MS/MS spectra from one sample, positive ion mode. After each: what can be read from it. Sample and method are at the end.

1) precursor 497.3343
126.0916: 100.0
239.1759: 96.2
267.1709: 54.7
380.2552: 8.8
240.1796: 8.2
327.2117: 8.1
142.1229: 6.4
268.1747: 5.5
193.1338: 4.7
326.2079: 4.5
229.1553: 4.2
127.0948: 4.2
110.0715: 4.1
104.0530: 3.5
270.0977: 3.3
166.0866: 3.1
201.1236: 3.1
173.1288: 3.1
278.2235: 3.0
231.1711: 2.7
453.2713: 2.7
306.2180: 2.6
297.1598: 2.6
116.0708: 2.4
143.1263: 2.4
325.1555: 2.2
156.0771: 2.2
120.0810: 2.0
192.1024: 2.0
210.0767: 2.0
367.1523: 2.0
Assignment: Low-mass fragments fit 142.1229 C8H16NO+, 126.0916 C7H12NO+. Tentative formulas, best first: C25H45N4O6+ (85% of fragment height); C23H50N2O7P+ (83% of fragment height). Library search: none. RT 192 s.

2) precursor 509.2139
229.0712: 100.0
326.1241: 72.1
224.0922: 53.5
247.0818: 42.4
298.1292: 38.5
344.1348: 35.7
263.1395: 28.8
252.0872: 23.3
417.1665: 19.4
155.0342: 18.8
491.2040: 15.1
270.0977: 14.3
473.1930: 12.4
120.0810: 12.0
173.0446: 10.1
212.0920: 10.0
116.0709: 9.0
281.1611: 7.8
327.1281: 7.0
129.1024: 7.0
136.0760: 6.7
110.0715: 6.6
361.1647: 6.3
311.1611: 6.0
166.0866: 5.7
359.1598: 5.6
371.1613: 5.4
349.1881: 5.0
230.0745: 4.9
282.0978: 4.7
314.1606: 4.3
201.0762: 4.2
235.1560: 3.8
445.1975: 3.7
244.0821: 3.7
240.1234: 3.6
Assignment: Tentative composition C25H29N6O6+. Estimated probability 0.56. RT 199 s.
Annotated peaks: 491.2040 C25H27N6O5+ | 473.1930 C25H25N6O4+ | 417.1665 C22H21N6O3+ | 361.1647 C20H25O6+ | 359.1598 C19H23N2O5+ | 349.1881 C17H25N4O4+ | 344.1348 C16H18N5O4+ | 326.1241 C16H16N5O3+ | 281.1611 C13H21N4O3+ | 263.1395 C14H19N2O3+ | 247.0818 C11H11N4O3+ | 229.0712 C10H13O6+ | 224.0922 C11H14NO4+ | 212.0920 C10H14NO4+ | 201.0762 C9H13O5+ | 173.0446 C7H9O5+ | 166.0866 C9H12NO2+ | 155.0342 C7H7O4+ | 136.0760 C8H10NO+ | 129.1024 C6H13N2O+ | 116.0709 C5H10NO2+ | 110.0715 C5H8N3+

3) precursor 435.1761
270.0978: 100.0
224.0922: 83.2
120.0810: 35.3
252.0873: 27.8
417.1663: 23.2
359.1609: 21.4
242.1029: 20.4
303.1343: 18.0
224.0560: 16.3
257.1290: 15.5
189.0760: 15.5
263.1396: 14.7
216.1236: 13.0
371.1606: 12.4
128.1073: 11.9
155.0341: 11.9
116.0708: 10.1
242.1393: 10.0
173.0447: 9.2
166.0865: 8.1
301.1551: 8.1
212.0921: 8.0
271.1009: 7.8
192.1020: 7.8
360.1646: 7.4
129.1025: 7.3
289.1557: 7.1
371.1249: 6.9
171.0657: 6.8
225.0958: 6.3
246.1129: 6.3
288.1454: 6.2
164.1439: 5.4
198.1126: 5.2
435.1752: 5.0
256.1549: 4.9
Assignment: Likely formula C21H26N2O8 ([M+H]+, ion C21H27N2O8+). Likely class: Carboxylic acids and derivatives. Estimated probability 0.85. RT 199 s.
Annotated peaks: 435.1752 C21H27N2O8+ (precursor) | 417.1663 C21H25N2O7+ | 371.1606 C20H23N2O5+ | 371.1249 C19H19N2O6+ | 359.1609 C19H23N2O5+ | 303.1343 C16H19N2O4+ | 301.1551 C17H21N2O3+ | 289.1557 C16H21N2O3+ | 288.1454 C13H22NO6+ | 270.0978 C12H16NO6+ | 263.1396 C14H19N2O3+ | 257.1290 C15H17N2O2+ | 256.1549 C13H22NO4+ | 252.0873 C12H14NO5+ | 246.1129 C14H16NO3+ | 242.1393 C12H20NO4+ | 242.1029 C11H16NO5+ | 224.0922 C11H14NO4+ | 224.0560 C10H10NO5+ | 216.1236 C10H18NO4+ | 212.0921 C10H14NO4+ | 198.1126 C10H16NO3+ | 192.1020 C11H14NO2+ | 189.0760 C8H13O5+ | 173.0447 C7H9O5+ | 171.0657 C8H11O4+ | 166.0865 C9H12NO2+ | 164.1439 C11H18N+ | 155.0341 C7H7O4+ | 129.1025 C6H13N2O+ | 128.1073 C7H14NO+ | 116.0708 C5H10NO2+

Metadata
Species: Bacillus sp. YR335
MS platform: Q Exactive
Preparation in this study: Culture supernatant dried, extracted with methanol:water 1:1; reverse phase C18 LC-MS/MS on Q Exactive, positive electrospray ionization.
Strain: Bacillus sp. YR335
Method: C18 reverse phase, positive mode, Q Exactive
Material: culture supernatant
Extract: methanol-water (1:1)
Medium: R2A
Title: Populus trees 153 microbial isolates
Repository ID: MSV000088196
